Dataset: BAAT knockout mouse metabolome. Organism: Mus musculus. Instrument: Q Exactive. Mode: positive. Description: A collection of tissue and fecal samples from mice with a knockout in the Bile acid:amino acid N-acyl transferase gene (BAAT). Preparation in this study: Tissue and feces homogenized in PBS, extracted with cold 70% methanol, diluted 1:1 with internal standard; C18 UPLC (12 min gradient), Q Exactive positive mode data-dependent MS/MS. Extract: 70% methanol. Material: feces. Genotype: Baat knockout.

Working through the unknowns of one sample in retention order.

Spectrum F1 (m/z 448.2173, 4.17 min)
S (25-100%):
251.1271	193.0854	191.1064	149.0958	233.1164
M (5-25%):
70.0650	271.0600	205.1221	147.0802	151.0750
Ion formula probably C20H34NO10+.
Assigned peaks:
- m/z 251.1271 C14H19O4+
- m/z 233.1164 C14H17O3+
- m/z 205.1221 C13H17O2+
- m/z 193.0854 C11H13O3+
- m/z 191.1064 C12H15O2+
- m/z 151.0750 C9H11O2+
- m/z 149.0958 C10H13O+
- m/z 147.0802 C10H11O+

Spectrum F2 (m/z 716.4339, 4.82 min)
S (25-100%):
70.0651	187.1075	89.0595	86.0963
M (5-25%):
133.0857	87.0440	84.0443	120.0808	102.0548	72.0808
Fragments with one fitting formula: 133.0857 C6H13O3+, 120.0808 C8H10N+, 102.0548 C4H8NO2+, 89.0595 C4H9O2+, 87.0440 C4H7O2+, 86.0963 C5H12N+, 84.0443 C4H6NO+, 72.0808 C4H10N+, 70.0651 C4H8N+. Possible markers: 133.0857 (polyethylene glycol unit), 89.0595 (polyethylene glycol unit), 86.0963 (leucine or isoleucine immonium). No confident formula. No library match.

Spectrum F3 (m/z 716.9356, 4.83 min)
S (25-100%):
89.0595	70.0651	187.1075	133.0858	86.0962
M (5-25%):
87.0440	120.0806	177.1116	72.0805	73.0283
Fragments with one fitting formula: 133.0858 C6H13O3+, 120.0806 C8H10N+, 89.0595 C4H9O2+, 87.0440 C4H7O2+, 86.0962 C5H12N+, 73.0283 C3H5O2+, 72.0805 C4H10N+, 70.0651 C4H8N+. Possible markers: 133.0858 (polyethylene glycol unit), 89.0595 (polyethylene glycol unit), 86.0962 (leucine or isoleucine immonium). No confident formula. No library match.

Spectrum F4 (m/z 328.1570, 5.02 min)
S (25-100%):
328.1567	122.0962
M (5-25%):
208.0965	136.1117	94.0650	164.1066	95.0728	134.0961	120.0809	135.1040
Ion formula probably C16H26NO4S+.
Assigned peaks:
- m/z 328.1567 precursor
- m/z 208.0965 C11H14NO3+
- m/z 164.1066 C10H14NO+
- m/z 136.1117 C9H14N+
- m/z 135.1040 C9H13N+•
- m/z 134.0961 C9H12N+
- m/z 122.0962 C8H12N+
- m/z 120.0809 C8H10N+
- m/z 94.0650 C6H8N+

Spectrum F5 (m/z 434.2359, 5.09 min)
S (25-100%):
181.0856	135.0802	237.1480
Likely formula C20H32O9 ([M+NH4]+, ion C20H36NO9+).
Assigned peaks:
- m/z 237.1480 C14H21O3+
- m/z 181.0856 C10H13O3+
- m/z 135.0802 C9H11O+

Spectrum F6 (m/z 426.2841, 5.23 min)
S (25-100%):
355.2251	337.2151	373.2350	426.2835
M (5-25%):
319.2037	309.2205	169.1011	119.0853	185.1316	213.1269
Ion formula probably C23H40NO6+.
Assigned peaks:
- m/z 426.2835 precursor
- m/z 355.2251 C23H31O3+
- m/z 337.2151 C23H29O2+
- m/z 309.2205 C22H29O+
- m/z 213.1269 C15H17O+
- m/z 185.1316 C14H17+
- m/z 169.1011 C13H13+
- m/z 119.0853 C9H11+

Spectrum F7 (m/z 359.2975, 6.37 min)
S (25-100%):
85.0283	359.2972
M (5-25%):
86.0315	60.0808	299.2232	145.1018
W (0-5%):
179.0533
Ion formula probably C20H40NO4+. The selected precursor is its M+1 isotope peak.

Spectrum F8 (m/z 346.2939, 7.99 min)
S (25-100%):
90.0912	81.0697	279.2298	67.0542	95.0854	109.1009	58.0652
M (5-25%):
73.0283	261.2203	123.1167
Ion formula probably C19H40NO4+.
Assigned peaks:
- m/z 261.2203 C18H29O+
- m/z 123.1167 C9H15+
- m/z 109.1009 C8H13+
- m/z 95.0854 C7H11+
- m/z 90.0912 C4H12NO+
- m/z 81.0697 C6H9+
- m/z 73.0283 C3H5O2+
- m/z 67.0542 C5H7+
- m/z 58.0652 C3H8N+
